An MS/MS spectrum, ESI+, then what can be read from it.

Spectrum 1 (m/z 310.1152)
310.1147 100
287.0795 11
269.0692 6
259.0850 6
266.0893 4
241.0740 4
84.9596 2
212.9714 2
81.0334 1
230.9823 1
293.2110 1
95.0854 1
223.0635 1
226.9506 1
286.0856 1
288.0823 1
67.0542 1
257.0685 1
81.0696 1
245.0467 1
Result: By mass alone: 95.0854 C7H11+, 81.0696 C6H9+, 81.0334 C5H5O+, 67.0542 C5H7+. tR 112 s.

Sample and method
Species: Alternaria
Acquired on: Q Exactive
Study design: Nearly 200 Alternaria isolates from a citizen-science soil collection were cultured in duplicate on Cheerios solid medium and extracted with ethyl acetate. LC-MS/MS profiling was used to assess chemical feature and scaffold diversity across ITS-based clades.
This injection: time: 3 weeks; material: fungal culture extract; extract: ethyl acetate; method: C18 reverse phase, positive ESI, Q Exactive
Study: Chemical and Genetic Fungal Diversity
Keywords: LCMS, ALTERNARIA
Accession: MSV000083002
